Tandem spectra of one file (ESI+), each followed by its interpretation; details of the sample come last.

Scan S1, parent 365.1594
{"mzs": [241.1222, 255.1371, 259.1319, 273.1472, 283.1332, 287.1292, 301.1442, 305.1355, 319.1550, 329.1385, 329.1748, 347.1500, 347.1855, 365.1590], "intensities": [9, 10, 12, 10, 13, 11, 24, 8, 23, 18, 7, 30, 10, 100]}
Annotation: The ion is C19H25O7+. A better scan would help confirm this. Observed at 4.9 min.

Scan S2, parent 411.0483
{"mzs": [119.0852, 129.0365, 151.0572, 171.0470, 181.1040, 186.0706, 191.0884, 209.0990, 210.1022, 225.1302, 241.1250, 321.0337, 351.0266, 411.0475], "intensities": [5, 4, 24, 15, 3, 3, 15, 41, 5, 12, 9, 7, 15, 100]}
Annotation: Neutral losses: C2H4O2 to 351.0266. Small ions: 119.0852 C9H11+. Tentative formulas, best first: C16H20BrN4O2S+ (score 0.33, explains 88%). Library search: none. Observed at 4.6 min.

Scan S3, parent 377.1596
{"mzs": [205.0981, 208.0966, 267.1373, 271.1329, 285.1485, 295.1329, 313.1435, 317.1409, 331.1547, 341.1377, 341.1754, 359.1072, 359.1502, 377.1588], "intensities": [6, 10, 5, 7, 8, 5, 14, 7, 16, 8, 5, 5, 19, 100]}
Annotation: The ion is C20H25O7+. A better scan would help confirm this. Observed at 4.8 min.

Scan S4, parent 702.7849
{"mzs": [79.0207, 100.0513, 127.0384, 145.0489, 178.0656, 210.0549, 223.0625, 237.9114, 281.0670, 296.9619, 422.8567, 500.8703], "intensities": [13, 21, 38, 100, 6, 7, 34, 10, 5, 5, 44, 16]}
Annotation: Small ions: 145.0489 C6H9O4+, 127.0384 C6H7O3+. No formula scored well. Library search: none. Observed at 4.6 min.

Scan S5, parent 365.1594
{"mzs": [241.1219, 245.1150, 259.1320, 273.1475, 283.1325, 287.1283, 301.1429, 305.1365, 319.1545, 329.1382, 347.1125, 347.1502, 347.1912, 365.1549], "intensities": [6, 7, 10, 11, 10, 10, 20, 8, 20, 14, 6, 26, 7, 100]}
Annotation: Neutral losses: C2H4O2 to 305.1365, CH2O2 + H2O to 301.1429. No formula scored well. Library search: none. Observed at 4.7 min.

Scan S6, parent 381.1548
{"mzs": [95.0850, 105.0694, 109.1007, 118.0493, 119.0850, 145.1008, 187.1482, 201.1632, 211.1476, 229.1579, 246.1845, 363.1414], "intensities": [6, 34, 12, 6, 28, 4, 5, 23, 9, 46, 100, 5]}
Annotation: Likely formula C19H24O8 ([M+H]+, ion C19H25O8+). A better scan would help confirm this. Estimated probability 0.82. Observed at 4.5 min.
Peak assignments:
- 363.1414: C19H23O7+ (H2O lost)
- 229.1579: C16H21O+ (C3H4O7 lost)
- 211.1476: C16H19+ (C3H6O8 lost)
- 201.1632: C15H21+ (C4H4O8 lost)
- 187.1482: C14H19+ (C5H6O8 lost)
- 145.1008: C11H13+
- 119.0850: C9H11+
- 109.1007: C8H13+
- 105.0694: C8H9+
- 95.0850: C7H11+

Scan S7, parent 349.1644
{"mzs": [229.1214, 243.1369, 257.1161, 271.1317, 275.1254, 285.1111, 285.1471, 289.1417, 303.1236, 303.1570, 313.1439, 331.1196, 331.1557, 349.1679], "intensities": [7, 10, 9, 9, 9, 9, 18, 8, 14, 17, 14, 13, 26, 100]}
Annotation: Neutral losses: CH2O2 to 303.1570, C2H4O2 to 289.1417, CH2O2 + H2O to 285.1471. No formula scored well. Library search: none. Observed at 4.8 min.

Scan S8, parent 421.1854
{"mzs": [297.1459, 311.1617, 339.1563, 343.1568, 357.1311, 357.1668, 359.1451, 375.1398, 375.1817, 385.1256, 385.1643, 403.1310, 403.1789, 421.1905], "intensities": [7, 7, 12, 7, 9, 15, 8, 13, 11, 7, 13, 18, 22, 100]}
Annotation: Neutral losses: CH2O2 + H2O to 357.1668. No formula scored well. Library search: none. Observed at 4.8 min.

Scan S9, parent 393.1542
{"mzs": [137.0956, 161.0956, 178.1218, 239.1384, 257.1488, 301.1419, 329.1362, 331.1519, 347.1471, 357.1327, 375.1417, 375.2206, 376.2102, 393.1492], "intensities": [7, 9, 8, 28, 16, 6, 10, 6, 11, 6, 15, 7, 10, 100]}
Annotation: Neutral losses: H2O to 375.1417, 2 H2O to 357.1327, CH2O2 to 347.1471, CH2O2 + H2O to 329.1362. Small ions: 137.0956 C9H13O+. No formula scored well. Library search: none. Observed at 4.7 min.

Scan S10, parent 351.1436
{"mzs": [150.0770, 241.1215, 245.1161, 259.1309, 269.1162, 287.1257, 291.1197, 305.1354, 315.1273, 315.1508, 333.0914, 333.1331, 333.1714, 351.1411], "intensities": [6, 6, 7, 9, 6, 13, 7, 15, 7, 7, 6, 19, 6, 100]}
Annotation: Likely formula C18H22O7 ([M+H]+, ion C18H23O7+). Estimated probability 0.88. Observed at 4.6 min.
Peak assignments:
- 351.1411: C18H23O7+ precursor
- 333.1331: C18H21O6+ (H2O lost)
- 287.1257: C17H19O4+ (CH2O2 + H2O lost)
- 269.1162: C17H17O3+ (CH6O4 lost)
- 259.1309: C16H19O3+ (C2H4O4 lost)
- 245.1161: C15H17O3+ (C3H6O4 lost)
- 241.1215: C16H17O2+ (C2H6O5 lost)

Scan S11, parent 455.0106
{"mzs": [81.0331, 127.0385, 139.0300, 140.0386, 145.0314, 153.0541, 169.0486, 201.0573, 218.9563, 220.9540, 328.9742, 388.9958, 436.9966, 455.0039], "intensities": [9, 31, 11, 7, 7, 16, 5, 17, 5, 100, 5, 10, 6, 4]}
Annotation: Small ions: 153.0541 C8H9O3+, 127.0385 C6H7O3+, 81.0331 C5H5O+. No formula scored well. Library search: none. Observed at 4.6 min.

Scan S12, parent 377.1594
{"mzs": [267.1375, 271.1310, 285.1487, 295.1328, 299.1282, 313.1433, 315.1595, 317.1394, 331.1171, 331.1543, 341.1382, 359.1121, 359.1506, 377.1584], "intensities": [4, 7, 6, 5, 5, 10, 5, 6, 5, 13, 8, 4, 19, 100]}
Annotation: Likely formula C20H24O7 ([M+H]+, ion C20H25O7+). Observed at 4.8 min.

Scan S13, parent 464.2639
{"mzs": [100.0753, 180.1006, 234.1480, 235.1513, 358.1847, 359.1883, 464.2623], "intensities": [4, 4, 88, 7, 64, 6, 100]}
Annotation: Best ion formula, uncertain: C25H38NO7+. Estimated probability 0.54. Observed at 4.7 min.
Peak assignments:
- 464.2623: C25H38NO7+ precursor
- 358.1847: C17H28NO7+ (C8H10 lost)
- 234.1480: C14H20NO2+
- 180.1006: C10H14NO2+
- 100.0753: C5H10NO+

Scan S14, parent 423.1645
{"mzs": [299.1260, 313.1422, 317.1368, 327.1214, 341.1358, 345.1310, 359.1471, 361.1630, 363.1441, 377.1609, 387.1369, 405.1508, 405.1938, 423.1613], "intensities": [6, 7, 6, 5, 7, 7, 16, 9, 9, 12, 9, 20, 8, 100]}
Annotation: Likely formula C21H26O9 ([M+H]+, ion C21H27O9+). Estimated probability 0.84. Observed at 4.6 min.
Possible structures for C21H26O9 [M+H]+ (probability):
- CC1C(=O)OC2C(O)C34C5CC(C(C)(C)C)C36C(OC(=O)C6C)OC4(C(=O)O5)C12O: 7%
- C=C1OC2OC34C(=O)OC5CC(C(C)(C)C)C2(C1O)C53C(O)C1OC(=O)C(C)C14O: 5%
- COC1C(=O)OC2OC34C(=O)OC5CC(C(C)(C)C)C21C53CC1OC(=O)C(C)C14O: 4%
- not listed: 84%
Peak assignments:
- 423.1613: C21H27O9+ precursor
- 361.1630: C20H25O6+ (CH2O3 lost)
- 359.1471: C20H23O6+ (CH2O2 + H2O lost)
- 345.1310: C19H21O6+ (C2H6O3 lost)
- 341.1358: C20H21O5+ (CH6O4 lost)
- 327.1214: C19H19O5+ (C2H8O4 lost)
- 317.1368: C18H21O5+ (C3H6O4 lost)
- 313.1422: C19H21O4+ (C2H6O5 lost)
- 299.1260: C18H19O4+ (C3H8O5 lost)

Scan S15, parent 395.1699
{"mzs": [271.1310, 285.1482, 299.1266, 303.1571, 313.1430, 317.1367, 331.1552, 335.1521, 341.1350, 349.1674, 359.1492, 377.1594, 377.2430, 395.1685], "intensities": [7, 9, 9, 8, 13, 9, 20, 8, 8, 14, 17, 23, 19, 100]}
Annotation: Likely formula C20H26O8 ([M+H]+, ion C20H27O8+). Observed at 4.8 min.

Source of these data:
Source given for the study: environmental samples
Acquired on: LTQ Orbitrap Elite
Study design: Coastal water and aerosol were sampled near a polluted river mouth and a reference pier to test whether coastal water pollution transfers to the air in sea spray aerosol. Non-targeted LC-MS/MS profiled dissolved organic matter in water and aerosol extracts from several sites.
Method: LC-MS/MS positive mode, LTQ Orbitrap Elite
Setting: surf zone
Material: seawater or river water
Extract: PPL solid-phase extraction
Latitude and longitude as deposited: 32.63 N, 117.14 W
Data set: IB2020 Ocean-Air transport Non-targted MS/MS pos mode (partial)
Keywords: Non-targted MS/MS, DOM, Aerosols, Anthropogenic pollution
